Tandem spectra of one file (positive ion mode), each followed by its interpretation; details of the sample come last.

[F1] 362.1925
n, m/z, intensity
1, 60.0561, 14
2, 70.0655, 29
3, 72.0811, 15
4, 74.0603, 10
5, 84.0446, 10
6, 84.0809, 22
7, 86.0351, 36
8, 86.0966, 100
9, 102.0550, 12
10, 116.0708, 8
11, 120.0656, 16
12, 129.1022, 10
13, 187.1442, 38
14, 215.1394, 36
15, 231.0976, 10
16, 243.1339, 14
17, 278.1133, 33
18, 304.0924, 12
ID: [M+H]+ of C15H27N3O7; a weak lead is Leu-Thr-Glu, CC(C)CC(N)C(=O)NC(C(=O)NC(CCC(=O)O)C(=O)O)C(C)O or something close to it. (p = 0.51). Eluted at 0.6 min.
Ranked candidates for C15H27N3O7 [M+H]+: Leu-Glu-Thr, CC(C)CC(N)C(=O)NC(CCC(=O)O)C(=O)NC(C(=O)O)C(C)O, p=0.09; Ile-Glu-Thr, CCC(C)C(N)C(=O)NC(CCC(=O)O)C(=O)NC(C(=O)O)C(C)O, p=0.05; Leu-Thr-Glu, CC(C)CC(N)C(=O)NC(C(=O)NC(CCC(=O)O)C(=O)O)C(C)O, p=0.04; something else, p=0.82
Peak formulas, by exact mass: 278.1133 = C13H16N3O4+ loss of C2H12O3; 243.1339 = C11H19N2O4+; 231.0976 = C9H15N2O5+; 215.1394 = C10H19N2O3+; 187.1442 = C9H19N2O2+; 116.0708 = C5H10NO2+; 102.0550 = C4H8NO2+; 86.0966 = C5H12N+; 84.0809 = C5H10N+; 84.0446 = C4H6NO+; 74.0603 = C3H8NO+; 72.0811 = C4H10N+; 70.0655 = C4H8N+

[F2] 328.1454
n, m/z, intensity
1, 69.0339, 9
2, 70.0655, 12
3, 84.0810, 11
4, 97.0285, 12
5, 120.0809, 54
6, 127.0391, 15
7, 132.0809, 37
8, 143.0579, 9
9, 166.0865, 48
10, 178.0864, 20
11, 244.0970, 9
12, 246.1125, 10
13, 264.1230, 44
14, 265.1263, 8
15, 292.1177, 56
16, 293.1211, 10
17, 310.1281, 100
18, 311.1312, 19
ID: Low-mass fragments fit 132.0809 C9H10N+, 84.0810 C5H10N+, 70.0655 C4H8N+. Formula: undetermined. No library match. Eluted at 0.5 min.

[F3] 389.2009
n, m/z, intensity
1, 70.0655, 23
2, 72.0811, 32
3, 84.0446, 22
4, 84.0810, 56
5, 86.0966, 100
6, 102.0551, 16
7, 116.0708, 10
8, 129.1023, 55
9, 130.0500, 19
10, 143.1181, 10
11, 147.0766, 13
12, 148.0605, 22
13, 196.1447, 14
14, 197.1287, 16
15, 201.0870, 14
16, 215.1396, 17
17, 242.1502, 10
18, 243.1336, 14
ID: Low-mass fragments fit 130.0500 C5H8NO3+, 116.0708 C5H10NO2+, 102.0551 C4H8NO2+, 86.0966 C5H12N+, 84.0810 C5H10N+, 84.0446 C4H6NO+, 72.0811 C4H10N+, 70.0655 C4H8N+. Possible markers: 86.0966 (leucine or isoleucine immonium), 84.0810 (lysine or pipecolate immonium), 84.0446 (glutamate or glutamine fragment). Ranked ion formulas (unconfirmed): C16H29N4O7+ (100% of fragment height). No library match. Eluted at 0.5 min.

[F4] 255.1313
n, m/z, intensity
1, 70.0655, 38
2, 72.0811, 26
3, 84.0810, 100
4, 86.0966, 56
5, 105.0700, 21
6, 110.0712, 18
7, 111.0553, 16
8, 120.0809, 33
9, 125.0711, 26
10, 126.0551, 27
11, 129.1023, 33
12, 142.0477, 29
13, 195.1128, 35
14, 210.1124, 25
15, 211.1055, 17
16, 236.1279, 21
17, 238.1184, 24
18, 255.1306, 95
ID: C10H20N2NaO4+; most likely C10H20N2O4 as [M+Na]+. No structure assigned. Class: Carboxylic acids and derivatives. (p = 0.90). Eluted at 0.6 min.
Peak formulas, by exact mass: 255.1306 = C10H20N2NaO4+ precursor; 211.1055 = C8H16N2NaO3+ loss of C2H4O; 195.1128 = C10H15N2O2+ loss of H5NaO2; 142.0477 = C4H9NNaO3+; 126.0551 = C6H8NO2+; 125.0711 = C6H9N2O+; 111.0553 = C5H7N2O+; 105.0700 = C8H9+; 86.0966 = C5H12N+; 84.0810 = C5H10N+; 72.0811 = C4H10N+; 70.0655 = C4H8N+

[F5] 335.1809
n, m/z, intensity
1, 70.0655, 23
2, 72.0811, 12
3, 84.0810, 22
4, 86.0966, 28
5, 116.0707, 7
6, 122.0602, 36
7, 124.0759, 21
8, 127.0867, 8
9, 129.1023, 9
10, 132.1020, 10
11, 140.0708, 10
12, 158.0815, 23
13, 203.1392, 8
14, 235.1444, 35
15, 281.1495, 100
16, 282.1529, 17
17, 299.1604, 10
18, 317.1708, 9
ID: C14H27N2O7+; most likely C14H26N2O7 as [M+H]+. No structure assigned. (p = 0.71). Eluted at 0.7 min.
Peak formulas, by exact mass: 317.1708 = C14H25N2O6+ loss of H2O; 299.1604 = C14H23N2O5+ loss of 2 H2O; 281.1495 = C14H21N2O4+ loss of 3 H2O; 235.1444 = C13H19N2O2+; 203.1392 = C9H19N2O3+; 158.0815 = C7H12NO3+; 140.0708 = C7H10NO2+; 132.1020 = C6H14NO2+; 127.0867 = C6H11N2O+; 124.0759 = C7H10NO+; 122.0602 = C7H8NO+; 116.0707 = C5H10NO2+; 86.0966 = C5H12N+; 84.0810 = C5H10N+; 72.0811 = C4H10N+; 70.0655 = C4H8N+

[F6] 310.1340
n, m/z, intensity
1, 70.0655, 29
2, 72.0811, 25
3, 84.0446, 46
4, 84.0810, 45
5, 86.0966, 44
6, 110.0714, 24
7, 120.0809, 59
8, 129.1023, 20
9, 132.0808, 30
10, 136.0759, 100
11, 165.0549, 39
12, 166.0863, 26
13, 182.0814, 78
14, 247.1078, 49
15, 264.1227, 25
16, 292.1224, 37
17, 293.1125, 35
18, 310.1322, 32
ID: Losses from the precursor: H2O to 292.1224. Low-mass fragments fit 132.0808 C9H10N+, 86.0966 C5H12N+, 84.0810 C5H10N+, 84.0446 C4H6NO+, 72.0811 C4H10N+, 70.0655 C4H8N+. Possible markers: 86.0966 (leucine or isoleucine immonium), 84.0810 (lysine or pipecolate immonium), 84.0446 (glutamate or glutamine fragment). Formula: undetermined. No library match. Eluted at 0.5 min.

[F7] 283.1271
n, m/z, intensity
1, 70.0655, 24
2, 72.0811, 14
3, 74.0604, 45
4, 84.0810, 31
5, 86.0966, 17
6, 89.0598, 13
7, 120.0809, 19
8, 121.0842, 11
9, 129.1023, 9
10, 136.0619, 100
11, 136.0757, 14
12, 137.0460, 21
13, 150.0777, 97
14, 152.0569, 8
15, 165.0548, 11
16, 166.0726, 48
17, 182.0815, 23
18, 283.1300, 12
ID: C13H19N2O5+; most likely C13H18N2O5 as [M+H]+. No structure assigned. Class: Carboxylic acids and derivatives. (p = 0.89). Eluted at 0.5 min.
Ranked candidates for C13H18N2O5 [M+H]+: Thr-Tyr, CC(O)C(N)C(=O)NC(Cc1ccc(O)cc1)C(=O)O, p=0.36; something else, p=0.64
Peak formulas, by exact mass: 283.1300 = C13H19N2O5+ precursor; 182.0815 = C9H12NO3+; 165.0548 = C9H9O3+; 136.0757 = C8H10NO+; 89.0598 = C4H9O2+; 86.0966 = C5H12N+; 84.0810 = C5H10N+; 74.0604 = C3H8NO+; 72.0811 = C4H10N+; 70.0655 = C4H8N+

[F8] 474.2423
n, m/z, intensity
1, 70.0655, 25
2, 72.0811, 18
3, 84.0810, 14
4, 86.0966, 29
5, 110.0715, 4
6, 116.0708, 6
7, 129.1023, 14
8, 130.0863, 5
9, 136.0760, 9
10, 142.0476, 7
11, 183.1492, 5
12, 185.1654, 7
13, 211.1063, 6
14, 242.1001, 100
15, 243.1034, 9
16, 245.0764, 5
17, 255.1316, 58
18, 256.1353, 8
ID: Low-mass fragments fit 116.0708 C5H10NO2+, 86.0966 C5H12N+, 84.0810 C5H10N+, 72.0811 C4H10N+, 70.0655 C4H8N+. Possible markers: 86.0966 (leucine or isoleucine immonium), 70.0655 (proline immonium). Formula: undetermined. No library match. Eluted at 0.7 min.

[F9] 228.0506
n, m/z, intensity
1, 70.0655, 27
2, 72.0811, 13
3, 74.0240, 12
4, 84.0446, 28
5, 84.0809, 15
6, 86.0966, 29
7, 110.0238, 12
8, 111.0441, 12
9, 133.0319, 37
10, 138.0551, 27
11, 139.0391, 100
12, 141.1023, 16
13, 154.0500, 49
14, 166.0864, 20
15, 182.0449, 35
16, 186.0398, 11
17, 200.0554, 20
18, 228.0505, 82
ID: Best ion formula, uncertain: C9H10NO6+. (p = 0.76). Eluted at 0.6 min.
Peak formulas, by exact mass: 228.0505 = C9H10NO6+ precursor; 200.0554 = C8H10NO5+ loss of CO; 186.0398 = C7H8NO5+ loss of C2H2O; 182.0449 = C8H8NO4+ loss of CH2O2; 154.0500 = C7H8NO3+ loss of C2H2O3; 139.0391 = C7H7O3+ loss of C2H3NO3; 138.0551 = C7H8NO2+ loss of C2H2O4; 111.0441 = C6H7O2+; 110.0238 = C5H4NO2+; 84.0446 = C4H6NO+; 74.0240 = C2H4NO2+

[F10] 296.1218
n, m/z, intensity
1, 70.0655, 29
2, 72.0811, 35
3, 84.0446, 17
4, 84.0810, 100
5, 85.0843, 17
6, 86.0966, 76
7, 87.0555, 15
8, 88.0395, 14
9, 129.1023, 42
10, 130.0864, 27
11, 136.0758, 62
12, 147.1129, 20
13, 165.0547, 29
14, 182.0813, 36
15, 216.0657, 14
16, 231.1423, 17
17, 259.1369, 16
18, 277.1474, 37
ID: Low-mass fragments fit 88.0395 C3H6NO2+, 87.0555 C3H7N2O+, 86.0966 C5H12N+, 84.0810 C5H10N+, 84.0446 C4H6NO+, 72.0811 C4H10N+, 70.0655 C4H8N+. Possible markers: 86.0966 (leucine or isoleucine immonium), 84.0810 (lysine or pipecolate immonium), 84.0446 (glutamate or glutamine fragment). Ranked ion formulas (unconfirmed): C13H18N3O5+ (83% of fragment height). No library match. Eluted at 0.5 min.

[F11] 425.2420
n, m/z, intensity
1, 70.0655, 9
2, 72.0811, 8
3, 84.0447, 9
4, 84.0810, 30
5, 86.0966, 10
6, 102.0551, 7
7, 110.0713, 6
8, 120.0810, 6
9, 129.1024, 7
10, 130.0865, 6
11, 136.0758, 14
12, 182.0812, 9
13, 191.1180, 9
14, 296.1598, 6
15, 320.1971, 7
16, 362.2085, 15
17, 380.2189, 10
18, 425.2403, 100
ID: Losses from the precursor: CH3NO to 380.2189. Low-mass fragments fit 102.0551 C4H8NO2+, 86.0966 C5H12N+, 84.0810 C5H10N+, 84.0447 C4H6NO+, 72.0811 C4H10N+, 70.0655 C4H8N+. Possible markers: 86.0966 (leucine or isoleucine immonium), 84.0810 (lysine or pipecolate immonium), 84.0447 (glutamate or glutamine fragment). Formula: undetermined. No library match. Eluted at 0.6 min.

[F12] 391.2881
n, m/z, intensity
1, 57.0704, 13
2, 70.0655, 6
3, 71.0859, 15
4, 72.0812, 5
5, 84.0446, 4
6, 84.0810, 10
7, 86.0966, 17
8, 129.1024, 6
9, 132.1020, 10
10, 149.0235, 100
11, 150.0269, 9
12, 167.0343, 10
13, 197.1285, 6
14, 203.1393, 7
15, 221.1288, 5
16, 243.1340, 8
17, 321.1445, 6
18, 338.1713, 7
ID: Low-mass fragments fit 86.0966 C5H12N+, 84.0810 C5H10N+, 71.0859 C5H11+, 70.0655 C4H8N+, 57.0704 C4H9+. Possible markers: 86.0966 (leucine or isoleucine immonium). Formula: undetermined. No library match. Eluted at 0.7 min.

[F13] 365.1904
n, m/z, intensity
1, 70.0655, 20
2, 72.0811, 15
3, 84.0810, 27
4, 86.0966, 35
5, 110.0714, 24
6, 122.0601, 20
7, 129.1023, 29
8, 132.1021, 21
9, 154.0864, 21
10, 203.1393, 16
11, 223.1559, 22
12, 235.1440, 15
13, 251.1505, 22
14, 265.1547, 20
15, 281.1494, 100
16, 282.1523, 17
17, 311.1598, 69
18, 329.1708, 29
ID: Best ion formula, uncertain: C15H29N2O8+. (p = 0.74). Eluted at 0.6 min.
Peak formulas, by exact mass: 329.1708 = C15H25N2O6+ loss of 2 H2O; 311.1598 = C15H23N2O5+ loss of 3 H2O; 281.1494 = C14H21N2O4+ loss of CH8O4; 265.1547 = C14H21N2O3+; 251.1505 = C11H23O6+; 235.1440 = C13H19N2O2+; 223.1559 = C10H23O5+; 203.1393 = C9H19N2O3+; 154.0864 = C8H12NO2+; 132.1021 = C6H14NO2+; 122.0601 = C7H8NO+; 86.0966 = C5H12N+; 84.0810 = C5H10N+; 72.0811 = C4H10N+; 70.0655 = C4H8N+

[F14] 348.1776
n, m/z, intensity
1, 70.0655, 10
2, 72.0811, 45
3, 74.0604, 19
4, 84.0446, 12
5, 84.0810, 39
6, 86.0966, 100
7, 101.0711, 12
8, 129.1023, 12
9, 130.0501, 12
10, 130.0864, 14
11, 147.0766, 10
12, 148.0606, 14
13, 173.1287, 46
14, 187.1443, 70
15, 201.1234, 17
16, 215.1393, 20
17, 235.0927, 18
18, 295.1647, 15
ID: C14H26N3O7+; most likely C14H25N3O7 as [M+H]+. No structure assigned. A better scan would help confirm this. (p = 0.85). Eluted at 0.5 min.
Peak formulas, by exact mass: 235.0927 = C8H15N2O6+; 215.1393 = C10H19N2O3+; 201.1234 = C9H17N2O3+; 187.1443 = C9H19N2O2+; 173.1287 = C8H17N2O2+; 148.0606 = C5H10NO4+; 147.0766 = C5H11N2O3+; 130.0864 = C6H12NO2+; 130.0501 = C5H8NO3+; 101.0711 = C4H9N2O+; 86.0966 = C5H12N+; 84.0810 = C5H10N+; 84.0446 = C4H6NO+; 74.0604 = C3H8NO+; 72.0811 = C4H10N+; 70.0655 = C4H8N+

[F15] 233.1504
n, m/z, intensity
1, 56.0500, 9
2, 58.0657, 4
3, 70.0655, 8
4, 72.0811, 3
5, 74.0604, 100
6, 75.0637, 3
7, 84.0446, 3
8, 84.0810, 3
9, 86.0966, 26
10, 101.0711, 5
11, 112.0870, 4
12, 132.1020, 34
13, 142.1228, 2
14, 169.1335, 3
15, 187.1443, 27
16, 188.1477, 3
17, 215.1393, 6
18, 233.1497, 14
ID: C10H21N2O4+; most likely C10H20N2O4 as [M+H]+. No structure assigned. (p = 0.98). Eluted at 0.6 min.
Ranked candidates for C10H20N2O4 [M+H]+: Threonylleucine, CC(C)CC(NC(=O)C(N)C(C)O)C(=O)O, p=0.30; Thr-Ile, CCC(C)C(NC(=O)C(N)C(C)O)C(=O)O, p=0.10; something else, p=0.60
Peak formulas, by exact mass: 233.1497 = C10H21N2O4+ precursor; 215.1393 = C10H19N2O3+ loss of H2O; 187.1443 = C9H19N2O2+ loss of CH2O2; 132.1020 = C6H14NO2+; 101.0711 = C4H9N2O+; 86.0966 = C5H12N+; 74.0604 = C3H8NO+; 70.0655 = C4H8N+; 56.0500 = C3H6N+

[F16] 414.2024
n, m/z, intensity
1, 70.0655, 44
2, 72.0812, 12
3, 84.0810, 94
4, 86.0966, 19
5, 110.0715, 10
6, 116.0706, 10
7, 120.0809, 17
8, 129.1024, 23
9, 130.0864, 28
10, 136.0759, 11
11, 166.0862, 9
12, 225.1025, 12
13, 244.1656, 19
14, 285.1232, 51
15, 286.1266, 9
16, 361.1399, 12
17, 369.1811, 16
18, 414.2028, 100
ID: Losses from the precursor: CH3NO to 369.1811. Low-mass fragments fit 116.0706 C5H10NO2+, 86.0966 C5H12N+, 84.0810 C5H10N+, 72.0812 C4H10N+, 70.0655 C4H8N+. Possible markers: 86.0966 (leucine or isoleucine immonium), 84.0810 (lysine or pipecolate immonium), 70.0655 (proline immonium). Ranked ion formulas (unconfirmed): C22H28N3O5+ (96% of fragment height). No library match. Eluted at 0.5 min.

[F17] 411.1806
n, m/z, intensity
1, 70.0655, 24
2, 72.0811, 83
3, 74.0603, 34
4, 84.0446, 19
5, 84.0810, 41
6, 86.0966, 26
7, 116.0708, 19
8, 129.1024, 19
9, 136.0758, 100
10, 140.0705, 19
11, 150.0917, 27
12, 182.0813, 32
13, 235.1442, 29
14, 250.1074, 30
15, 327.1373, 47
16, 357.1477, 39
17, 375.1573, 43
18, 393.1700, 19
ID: Losses from the precursor: H2O to 393.1700, 3 H2O to 357.1477. Low-mass fragments fit 116.0708 C5H10NO2+, 86.0966 C5H12N+, 84.0810 C5H10N+, 84.0446 C4H6NO+, 74.0603 C3H8NO+, 72.0811 C4H10N+, 70.0655 C4H8N+. Possible markers: 86.0966 (leucine or isoleucine immonium), 84.0810 (lysine or pipecolate immonium), 84.0446 (glutamate or glutamine fragment). Formula: undetermined. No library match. Eluted at 0.6 min.

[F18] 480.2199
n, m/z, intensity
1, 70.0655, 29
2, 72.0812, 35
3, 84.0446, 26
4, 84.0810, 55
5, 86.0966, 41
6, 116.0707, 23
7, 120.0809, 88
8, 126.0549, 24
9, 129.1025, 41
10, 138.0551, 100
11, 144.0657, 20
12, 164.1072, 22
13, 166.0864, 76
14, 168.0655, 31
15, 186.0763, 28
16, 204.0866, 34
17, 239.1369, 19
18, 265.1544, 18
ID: Low-mass fragments fit 144.0657 C6H10NO3+, 116.0707 C5H10NO2+, 86.0966 C5H12N+, 84.0810 C5H10N+, 84.0446 C4H6NO+, 72.0812 C4H10N+, 70.0655 C4H8N+. Possible markers: 86.0966 (leucine or isoleucine immonium), 84.0810 (lysine or pipecolate immonium), 84.0446 (glutamate or glutamine fragment). Ranked ion formulas (unconfirmed): C24H34NO9+ (95% of fragment height). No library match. Eluted at 0.5 min.

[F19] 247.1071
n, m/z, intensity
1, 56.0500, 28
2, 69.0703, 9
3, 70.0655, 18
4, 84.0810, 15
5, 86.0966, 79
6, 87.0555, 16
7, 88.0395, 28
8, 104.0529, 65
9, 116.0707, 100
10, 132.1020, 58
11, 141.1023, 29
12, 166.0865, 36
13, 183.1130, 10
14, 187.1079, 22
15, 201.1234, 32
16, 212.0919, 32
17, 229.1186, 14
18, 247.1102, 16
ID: Low-mass fragments fit 116.0707 C5H10NO2+, 88.0395 C3H6NO2+, 87.0555 C3H7N2O+, 86.0966 C5H12N+, 84.0810 C5H10N+, 70.0655 C4H8N+, 69.0703 C5H9+, 56.0500 C3H6N+. Possible markers: 86.0966 (leucine or isoleucine immonium), 70.0655 (proline immonium). Formula: undetermined. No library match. Eluted at 0.7 min.

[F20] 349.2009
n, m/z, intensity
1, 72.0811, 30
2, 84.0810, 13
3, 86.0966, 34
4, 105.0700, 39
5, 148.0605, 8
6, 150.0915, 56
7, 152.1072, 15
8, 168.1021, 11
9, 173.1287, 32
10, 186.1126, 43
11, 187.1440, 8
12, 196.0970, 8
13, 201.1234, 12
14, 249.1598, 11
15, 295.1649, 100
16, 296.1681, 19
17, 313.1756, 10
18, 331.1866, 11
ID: Low-mass fragments fit 105.0700 C8H9+, 86.0966 C5H12N+, 84.0810 C5H10N+, 72.0811 C4H10N+. Possible markers: 86.0966 (leucine or isoleucine immonium). Formula: undetermined. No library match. Eluted at 0.6 min.

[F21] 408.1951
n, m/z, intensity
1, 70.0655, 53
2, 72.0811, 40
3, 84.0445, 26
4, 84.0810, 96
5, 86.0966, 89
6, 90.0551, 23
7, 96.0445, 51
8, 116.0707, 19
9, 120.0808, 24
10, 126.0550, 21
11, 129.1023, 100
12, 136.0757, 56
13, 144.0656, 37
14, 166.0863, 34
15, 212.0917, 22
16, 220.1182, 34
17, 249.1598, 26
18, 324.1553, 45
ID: Best ion formula, uncertain: C16H30N3O9+. (p = 0.74). Eluted at 0.6 min.
Peak formulas, by exact mass: 324.1553 = C15H22N3O5+ loss of CH8O4; 249.1598 = C14H21N2O2+; 220.1182 = C9H18NO5+; 212.0917 = C10H14NO4+; 166.0863 = C9H12NO2+; 144.0656 = C6H10NO3+; 136.0757 = C8H10NO+; 126.0550 = C6H8NO2+; 116.0707 = C5H10NO2+; 96.0445 = C5H6NO+; 90.0551 = C3H8NO2+; 86.0966 = C5H12N+; 84.0810 = C5H10N+; 84.0445 = C4H6NO+; 72.0811 = C4H10N+; 70.0655 = C4H8N+

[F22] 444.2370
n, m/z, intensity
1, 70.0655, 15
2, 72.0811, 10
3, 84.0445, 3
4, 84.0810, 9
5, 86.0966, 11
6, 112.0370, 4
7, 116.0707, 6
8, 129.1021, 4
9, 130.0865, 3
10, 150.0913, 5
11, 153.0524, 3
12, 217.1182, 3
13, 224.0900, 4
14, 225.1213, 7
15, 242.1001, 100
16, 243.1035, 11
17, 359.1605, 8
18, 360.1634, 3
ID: Low-mass fragments fit 116.0707 C5H10NO2+, 86.0966 C5H12N+, 84.0810 C5H10N+, 72.0811 C4H10N+, 70.0655 C4H8N+. Formula: undetermined. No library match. Eluted at 0.6 min.

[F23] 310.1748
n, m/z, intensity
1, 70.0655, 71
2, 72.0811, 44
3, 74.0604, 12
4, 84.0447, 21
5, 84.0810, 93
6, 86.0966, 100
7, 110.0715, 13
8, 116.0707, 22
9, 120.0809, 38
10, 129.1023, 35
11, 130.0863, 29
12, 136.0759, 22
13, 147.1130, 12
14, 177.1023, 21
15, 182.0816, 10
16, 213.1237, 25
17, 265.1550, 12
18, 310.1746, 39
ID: Best ion formula, uncertain: C13H25N3NaO4+. (p = 0.51). Eluted at 0.7 min.
Peak formulas, by exact mass: 310.1746 = C13H25N3NaO4+ precursor; 213.1237 = C10H17N2O3+ loss of C3H8NNaO; 182.0816 = C9H12NO3+; 177.1023 = C10H13N2O+; 147.1130 = C6H15N2O2+; 136.0759 = C8H10NO+; 130.0863 = C6H12NO2+; 116.0707 = C5H10NO2+; 110.0715 = C5H8N3+; 86.0966 = C5H12N+; 84.0810 = C5H10N+; 84.0447 = C4H6NO+; 74.0604 = C3H8NO+; 72.0811 = C4H10N+; 70.0655 = C4H8N+

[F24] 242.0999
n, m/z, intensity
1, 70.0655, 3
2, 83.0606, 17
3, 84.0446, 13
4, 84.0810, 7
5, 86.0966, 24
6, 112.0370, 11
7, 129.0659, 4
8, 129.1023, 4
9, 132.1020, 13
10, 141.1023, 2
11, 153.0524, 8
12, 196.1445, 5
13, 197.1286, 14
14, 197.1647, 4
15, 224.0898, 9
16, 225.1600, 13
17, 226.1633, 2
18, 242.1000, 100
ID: Likely pantothenic acid, CC(C)(CO)C(O)C(=O)NCCC(=O)O (C9H17NO5, [M+Na]+). (p = 0.74). Eluted at 0.6 min.
Ranked candidates for C9H17NO5 [M+Na]+: pantothenic acid, CC(C)(CO)C(O)C(=O)NCCC(=O)O, p=0.74; something else, p=0.26
Peak formulas, by exact mass: 242.1000 = C9H17NNaO5+ precursor; 224.0898 = C9H15NNaO4+ loss of H2O; 153.0524 = C6H10NaO3+ loss of C3H7NO2; 132.1020 = C6H14NO2+; 112.0370 = C3H7NNaO2+; 86.0966 = C5H12N+; 84.0810 = C5H10N+; 84.0446 = C4H6NO+; 70.0655 = C4H8N+

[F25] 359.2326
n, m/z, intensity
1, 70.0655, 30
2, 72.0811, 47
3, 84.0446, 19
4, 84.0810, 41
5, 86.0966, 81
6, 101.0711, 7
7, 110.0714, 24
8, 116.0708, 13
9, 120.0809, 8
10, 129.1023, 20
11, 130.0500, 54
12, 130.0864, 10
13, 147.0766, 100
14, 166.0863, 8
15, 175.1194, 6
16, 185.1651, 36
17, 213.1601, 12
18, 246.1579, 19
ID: Ranked ion formulas (unconfirmed): C21H31N2O3+ (93% of fragment height). If right, neutral C21H30N2O3, [M+H]+. If C21H31N2O3+: fragment formulas: 213.1601 C11H21N2O2+, 185.1651 C10H21N2O+, 166.0863 C9H12NO2+, 147.0766 C5H11N2O3+, 130.0864 C6H12NO2+, 130.0500 C5H8NO3+, 116.0708 C5H10NO2+, 101.0711 C4H9N2O+, 86.0966 C5H12N+, 84.0810 C5H10N+, 84.0446 C4H6NO+, 72.0811 C4H10N+, 70.0655 C4H8N+. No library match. Eluted at 0.5 min.

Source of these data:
Organism or sample type: Mus musculus
Instrument: QExactive
Preparation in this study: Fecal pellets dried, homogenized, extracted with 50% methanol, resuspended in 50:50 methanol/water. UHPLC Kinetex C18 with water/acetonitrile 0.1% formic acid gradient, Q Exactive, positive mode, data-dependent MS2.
Time: 1 week
Material: feces
Strain: DBA/2J
Project: Mouse Paroxetine administration
Repository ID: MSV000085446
